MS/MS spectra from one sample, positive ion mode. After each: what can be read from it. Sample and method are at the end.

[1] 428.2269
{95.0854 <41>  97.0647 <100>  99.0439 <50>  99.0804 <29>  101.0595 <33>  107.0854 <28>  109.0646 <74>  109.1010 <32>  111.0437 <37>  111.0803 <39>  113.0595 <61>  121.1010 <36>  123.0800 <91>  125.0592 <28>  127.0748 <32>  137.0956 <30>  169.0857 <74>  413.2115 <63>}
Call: Best ion formula, uncertain: C19H35NNaO8+. Another ion of the same compound would help confirm this. The spectrum may be mixed. RT 107 s. Collision energy 32.
Assigned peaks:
  95.0854 C7H11+
  97.0647 C6H9O+
  99.0439 C5H7O2+
  99.0804 C6H11O+
  101.0595 C5H9O2+
  107.0854 C8H11+
  109.0646 C7H9O+
  109.1010 C8H13+
  111.0437 C6H7O2+
  111.0803 C7H11O+
  113.0595 C6H9O2+
  125.0592 C7H9O2+
  127.0748 C7H11O2+
  137.0956 C9H13O+
  169.0857 C9H13O3+

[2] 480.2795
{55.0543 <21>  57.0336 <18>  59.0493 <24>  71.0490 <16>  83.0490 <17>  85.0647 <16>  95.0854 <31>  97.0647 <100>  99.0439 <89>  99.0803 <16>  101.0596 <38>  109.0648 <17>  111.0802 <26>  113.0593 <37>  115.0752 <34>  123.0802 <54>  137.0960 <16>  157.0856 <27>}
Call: Best ion formula, uncertain: C22H42NO10+. RT 108 s. Collision energy 32.
Structure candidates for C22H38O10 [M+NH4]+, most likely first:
  CC1(C)OCC(C2OC(C)(C)OC2C(O)C(O)C2OC(C)(C)OC2C2COC(C)(C)O2)O1 (0.11)
  other (0.89)
Assigned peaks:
  55.0543 C4H7+
  57.0336 C3H5O+
  59.0493 C3H7O+
  71.0490 C4H7O+
  83.0490 C5H7O+
  85.0647 C5H9O+
  95.0854 C7H11+
  97.0647 C6H9O+
  99.0439 C5H7O2+
  99.0803 C6H11O+
  101.0596 C5H9O2+
  109.0648 C7H9O+
  111.0802 C7H11O+
  113.0593 C6H9O2+
  115.0752 C6H11O2+
  137.0960 C9H13O+
  157.0856 C8H13O3+

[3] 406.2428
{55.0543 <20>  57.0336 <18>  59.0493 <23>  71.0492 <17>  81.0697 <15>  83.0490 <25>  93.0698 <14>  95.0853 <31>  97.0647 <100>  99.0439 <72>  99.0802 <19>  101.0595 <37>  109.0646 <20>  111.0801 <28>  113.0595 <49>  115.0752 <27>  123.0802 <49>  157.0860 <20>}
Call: C19H36NO8+; most likely C19H32O8 as [M+NH4]+. No structure assigned. RT 104 s. Collision energy 32.
Assigned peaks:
  55.0543 C4H7+
  57.0336 C3H5O+
  59.0493 C3H7O+
  71.0492 C4H7O+
  81.0697 C6H9+
  83.0490 C5H7O+
  93.0698 C7H9+
  95.0853 C7H11+
  97.0647 C6H9O+
  99.0439 C5H7O2+
  99.0802 C6H11O+
  101.0595 C5H9O2+
  109.0646 C7H9O+
  111.0801 C7H11O+
  113.0595 C6H9O2+
  115.0752 C6H11O2+
  157.0860 C8H13O3+

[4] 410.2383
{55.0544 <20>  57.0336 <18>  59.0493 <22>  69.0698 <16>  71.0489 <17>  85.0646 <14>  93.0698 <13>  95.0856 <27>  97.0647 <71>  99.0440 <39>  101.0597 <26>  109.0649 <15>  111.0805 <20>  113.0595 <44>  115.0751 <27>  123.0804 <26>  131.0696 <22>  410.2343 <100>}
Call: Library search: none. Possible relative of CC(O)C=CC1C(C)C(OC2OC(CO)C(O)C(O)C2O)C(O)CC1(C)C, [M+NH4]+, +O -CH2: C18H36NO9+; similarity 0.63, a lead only. Candidate ion formulas, none certain: C18H36NO9+ (score 0.64, explains 100%). Assuming C18H36NO9+: peaks explained: 131.0696 C6H11O3+, 115.0751 C6H11O2+, 113.0595 C6H9O2+, 111.0805 C7H11O+, 109.0649 C7H9O+, 101.0597 C5H9O2+, 99.0440 C5H7O2+, 97.0647 C6H9O+, 95.0856 C7H11+, 93.0698 C7H9+, 85.0646 C5H9O+, 71.0489 C4H7O+, 69.0698 C5H9+, 59.0493 C3H7O+, 57.0336 C3H5O+, 55.0544 C4H7+. RT 105 s. Collision energy 32.

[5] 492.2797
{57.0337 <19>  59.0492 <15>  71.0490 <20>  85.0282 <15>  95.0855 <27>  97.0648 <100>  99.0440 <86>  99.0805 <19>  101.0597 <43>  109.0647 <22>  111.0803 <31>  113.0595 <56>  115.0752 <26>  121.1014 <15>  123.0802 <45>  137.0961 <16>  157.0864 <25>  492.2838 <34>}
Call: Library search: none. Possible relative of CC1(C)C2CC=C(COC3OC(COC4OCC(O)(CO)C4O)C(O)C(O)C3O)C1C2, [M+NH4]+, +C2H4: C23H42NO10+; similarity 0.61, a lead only. Candidate ion formulas, none certain: C23H42NO10+ (score 0.46, explains 100%); C27H42NO5S+ (score 0.16, explains 100%). Fragments with one fitting formula: 157.0864 C8H13O3+, 95.0855 C7H11+, 85.0282 C4H5O2+, 59.0492 C3H7O+, 57.0337 C3H5O+. RT 109 s. Collision energy 32.

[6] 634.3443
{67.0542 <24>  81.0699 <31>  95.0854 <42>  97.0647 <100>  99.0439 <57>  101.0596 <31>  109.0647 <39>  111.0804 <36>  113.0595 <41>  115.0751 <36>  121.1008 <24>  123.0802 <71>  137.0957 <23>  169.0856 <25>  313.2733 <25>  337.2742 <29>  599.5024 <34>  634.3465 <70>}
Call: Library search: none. Candidate ion formulas, none certain: C30H52NO13+ (score 0.16, explains 95%). Fragments with one fitting formula: 95.0854 C7H11+, 81.0699 C6H9+, 67.0542 C5H7+. RT 104 s. Collision energy 32.

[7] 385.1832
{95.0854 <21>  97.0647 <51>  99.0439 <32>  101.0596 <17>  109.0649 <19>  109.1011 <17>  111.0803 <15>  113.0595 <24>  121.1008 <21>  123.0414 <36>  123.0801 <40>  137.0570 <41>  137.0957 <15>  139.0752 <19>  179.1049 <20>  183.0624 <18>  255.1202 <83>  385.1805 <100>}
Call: C17H30NaO8+; most likely C17H30O8 as [M+Na]+. No structure assigned. Another ion of the same compound would help confirm this. The spectrum may be mixed. RT 108 s. Collision energy 32.
Assigned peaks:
  95.0854 C7H11+
  97.0647 C6H9O+
  99.0439 C5H7O2+
  101.0596 C5H9O2+
  109.0649 C7H9O+
  109.1011 C8H13+
  111.0803 C7H11O+
  113.0595 C6H9O2+
  123.0414 C5H8NaO2+
  137.0570 C6H10NaO2+
  137.0957 C9H13O+
  139.0752 C8H11O2+
  179.1049 C9H16NaO2+
  183.0624 C7H12NaO4+
  255.1202 C11H20NaO5+
  385.1805 precursor

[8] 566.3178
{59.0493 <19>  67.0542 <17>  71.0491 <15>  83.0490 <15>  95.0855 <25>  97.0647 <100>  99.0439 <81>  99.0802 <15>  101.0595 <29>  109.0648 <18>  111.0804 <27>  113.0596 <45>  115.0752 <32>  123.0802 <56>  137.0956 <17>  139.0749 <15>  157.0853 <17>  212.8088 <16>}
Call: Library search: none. Candidate ion formulas, none certain: C26H48NO12+ (score 0.43, explains 96%). Fragments with one fitting formula: 95.0855 C7H11+, 67.0542 C5H7+, 59.0493 C3H7O+. RT 107 s. Collision energy 32.

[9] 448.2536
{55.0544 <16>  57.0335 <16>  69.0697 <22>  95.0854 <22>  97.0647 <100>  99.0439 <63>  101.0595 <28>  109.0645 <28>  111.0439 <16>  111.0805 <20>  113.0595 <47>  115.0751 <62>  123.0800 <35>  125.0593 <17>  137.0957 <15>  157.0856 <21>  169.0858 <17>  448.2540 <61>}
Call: Best ion formula, uncertain: C21H38NO9+. Another ion of the same compound would help confirm this. RT 106 s. Collision energy 32.
Assigned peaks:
  55.0544 C4H7+
  57.0335 C3H5O+
  69.0697 C5H9+
  95.0854 C7H11+
  97.0647 C6H9O+
  99.0439 C5H7O2+
  101.0595 C5H9O2+
  109.0645 C7H9O+
  111.0439 C6H7O2+
  111.0805 C7H11O+
  113.0595 C6H9O2+
  115.0751 C6H11O2+
  125.0593 C7H9O2+
  137.0957 C9H13O+
  157.0856 C8H13O3+
  169.0858 C9H13O3+
  448.2540 precursor

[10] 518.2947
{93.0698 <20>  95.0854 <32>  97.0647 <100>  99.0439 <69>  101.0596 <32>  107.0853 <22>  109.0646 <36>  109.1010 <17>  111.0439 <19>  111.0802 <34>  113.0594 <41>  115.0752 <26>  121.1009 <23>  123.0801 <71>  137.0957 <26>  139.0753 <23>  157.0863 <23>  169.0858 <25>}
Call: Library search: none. No formula scored well. Fragments with one fitting formula: 157.0863 C8H13O3+, 109.1010 C8H13+, 107.0853 C8H11+, 95.0854 C7H11+, 93.0698 C7H9+. RT 107 s. Collision energy 32.

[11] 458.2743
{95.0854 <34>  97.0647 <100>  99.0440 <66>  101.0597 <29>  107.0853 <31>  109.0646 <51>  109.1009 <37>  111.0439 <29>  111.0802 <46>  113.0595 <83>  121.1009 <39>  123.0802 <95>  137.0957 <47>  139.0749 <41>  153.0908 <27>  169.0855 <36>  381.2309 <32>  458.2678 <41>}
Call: Best ion formula, uncertain: C23H40NO8+. RT 109 s. Collision energy 32.
Assigned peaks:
  95.0854 C7H11+
  97.0647 C6H9O+
  99.0440 C5H7O2+
  101.0597 C5H9O2+
  107.0853 C8H11+
  109.0646 C7H9O+
  109.1009 C8H13+
  111.0439 C6H7O2+
  111.0802 C7H11O+
  113.0595 C6H9O2+
  137.0957 C9H13O+
  139.0749 C8H11O2+
  153.0908 C9H13O2+
  169.0855 C9H13O3+

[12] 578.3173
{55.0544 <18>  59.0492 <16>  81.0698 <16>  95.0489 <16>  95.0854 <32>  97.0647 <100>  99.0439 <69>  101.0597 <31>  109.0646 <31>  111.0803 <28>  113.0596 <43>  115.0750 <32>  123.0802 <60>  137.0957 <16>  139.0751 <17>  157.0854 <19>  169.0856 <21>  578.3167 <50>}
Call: Best ion formula, uncertain: C27H48NO12+. This spectrum alone may not be enough to confirm it. RT 108 s. Collision energy 32.
Assigned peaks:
  55.0544 C4H7+
  59.0492 C3H7O+
  81.0698 C6H9+
  95.0489 C6H7O+
  95.0854 C7H11+
  97.0647 C6H9O+
  99.0439 C5H7O2+
  101.0597 C5H9O2+
  109.0646 C7H9O+
  111.0803 C7H11O+
  113.0596 C6H9O2+
  115.0750 C6H11O2+
  137.0957 C9H13O+
  139.0751 C8H11O2+
  157.0854 C8H13O3+
  169.0856 C9H13O3+
  578.3167 precursor

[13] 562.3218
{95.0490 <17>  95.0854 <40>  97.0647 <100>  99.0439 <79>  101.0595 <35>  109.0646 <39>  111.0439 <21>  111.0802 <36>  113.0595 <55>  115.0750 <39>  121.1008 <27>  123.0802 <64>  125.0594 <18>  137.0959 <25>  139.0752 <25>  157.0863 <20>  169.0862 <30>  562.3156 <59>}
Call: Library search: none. Candidate ion formulas, none certain: C27H48NO11+ (score 0.48, explains 100%). Fragments with one fitting formula: 157.0863 C8H13O3+, 95.0854 C7H11+. RT 107 s. Collision energy 32.

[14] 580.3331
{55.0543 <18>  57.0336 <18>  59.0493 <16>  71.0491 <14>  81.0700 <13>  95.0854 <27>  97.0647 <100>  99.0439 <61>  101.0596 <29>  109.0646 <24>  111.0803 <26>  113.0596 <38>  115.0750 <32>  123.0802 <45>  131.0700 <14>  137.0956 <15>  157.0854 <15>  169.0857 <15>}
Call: C27H50NO12+; most likely C27H46O12 as [M+NH4]+. No structure assigned. RT 107 s. Collision energy 32.
Assigned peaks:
  55.0543 C4H7+
  57.0336 C3H5O+
  59.0493 C3H7O+
  71.0491 C4H7O+
  81.0700 C6H9+
  95.0854 C7H11+
  97.0647 C6H9O+
  99.0439 C5H7O2+
  101.0596 C5H9O2+
  109.0646 C7H9O+
  111.0803 C7H11O+
  113.0596 C6H9O2+
  115.0750 C6H11O2+
  131.0700 C6H11O3+
  137.0956 C9H13O+
  157.0854 C8H13O3+
  169.0857 C9H13O3+

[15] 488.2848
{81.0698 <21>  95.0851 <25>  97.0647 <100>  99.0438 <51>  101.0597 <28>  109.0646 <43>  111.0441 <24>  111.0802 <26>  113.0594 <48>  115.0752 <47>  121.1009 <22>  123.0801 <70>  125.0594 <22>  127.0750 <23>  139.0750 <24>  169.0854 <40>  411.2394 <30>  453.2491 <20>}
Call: C24H42NO9+; most likely C24H38O9 as [M+NH4]+. No structure assigned. RT 104 s. Collision energy 32.
Assigned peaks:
  81.0698 C6H9+
  95.0851 C7H11+
  97.0647 C6H9O+
  99.0438 C5H7O2+
  101.0597 C5H9O2+
  109.0646 C7H9O+
  111.0441 C6H7O2+
  111.0802 C7H11O+
  113.0594 C6H9O2+
  115.0752 C6H11O2+
  125.0594 C7H9O2+
  127.0750 C7H11O2+
  139.0750 C8H11O2+
  169.0854 C9H13O3+
  411.2394 C22H35O7+ (loss of C2H7NO2)
  453.2491 C24H37O8+ (loss of H2O + NH3)

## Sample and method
Sample origin: Mus musculus
MS platform: Thermo Q Exactive HF hybrid Orbitrap
Run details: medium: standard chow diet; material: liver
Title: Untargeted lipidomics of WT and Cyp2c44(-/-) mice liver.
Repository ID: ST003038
